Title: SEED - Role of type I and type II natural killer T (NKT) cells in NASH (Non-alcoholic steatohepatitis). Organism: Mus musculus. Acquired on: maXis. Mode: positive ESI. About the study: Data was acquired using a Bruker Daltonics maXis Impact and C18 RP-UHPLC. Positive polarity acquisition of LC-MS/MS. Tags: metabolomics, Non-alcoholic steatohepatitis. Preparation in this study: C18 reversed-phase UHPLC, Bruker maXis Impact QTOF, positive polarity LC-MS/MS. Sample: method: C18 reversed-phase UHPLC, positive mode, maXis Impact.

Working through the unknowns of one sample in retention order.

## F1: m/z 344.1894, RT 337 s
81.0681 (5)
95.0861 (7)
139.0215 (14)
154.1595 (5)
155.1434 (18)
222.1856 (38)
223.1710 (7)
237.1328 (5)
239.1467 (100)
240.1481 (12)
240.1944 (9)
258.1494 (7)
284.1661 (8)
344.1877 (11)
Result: Best ion formula, uncertain: C17H30NO4S+.
Annotated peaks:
95.0861: C7H11+
139.0215: C7H7OS+
154.1595: C10H20N+
155.1434: C10H19O+
222.1856: C14H24NO+
239.1467: C14H23OS+
258.1494: C16H20NO2+ (CH10O2S lost)
344.1877: C17H30NO4S+ (precursor)

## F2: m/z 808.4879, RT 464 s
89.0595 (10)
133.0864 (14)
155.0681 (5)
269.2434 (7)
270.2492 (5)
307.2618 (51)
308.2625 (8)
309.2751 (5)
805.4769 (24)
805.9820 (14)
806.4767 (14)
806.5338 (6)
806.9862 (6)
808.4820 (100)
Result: Small ions: 133.0864 C6H13O3+, 89.0595 C4H9O2+.

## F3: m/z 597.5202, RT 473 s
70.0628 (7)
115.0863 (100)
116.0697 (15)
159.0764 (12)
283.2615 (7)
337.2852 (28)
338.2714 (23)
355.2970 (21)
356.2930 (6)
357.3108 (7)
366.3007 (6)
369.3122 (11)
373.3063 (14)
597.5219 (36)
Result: C35H69N2O5+; most likely C35H68N2O5 as [M+H]+. No structure assigned. Class: Carboxylic acids and derivatives.
Annotated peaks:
115.0863: C5H11N2O+
159.0764: C6H11N2O3+
337.2852: C20H37N2O2+
355.2970: C20H39N2O3+
357.3108: C20H41N2O3+
366.3007: C22H40NO3+
369.3122: C21H41N2O3+
373.3063: C20H41N2O4+
597.5219: C35H69N2O5+ (precursor)
Chance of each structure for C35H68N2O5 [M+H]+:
CCCCCCCCCCCCC(CC(=O)NC(CCCN)C(=O)O)OC(=O)CCCCCCCCCCCC(C)C (in silico): 10%
CC(C)CCCCCCCCCCCC(=O)OC(CCCCCCCCCC(C)C)CC(=O)NC(CCCN)C(=O)O (in silico): 5%
CCCCCCCCCCCCCCC(=O)OC(CCCCCCC)CCCCCCC(=O)NC(CCCN)C(=O)O: 3%
5-amino-2-(9-undecanoyloxynonadecanoylamino)pentanoic acid, CCCCCCCCCCC(=O)OC(CCCCCCCCCC)CCCCCCCC(=O)NC(CCCN)C(=O)O: 3%
not listed: 79%
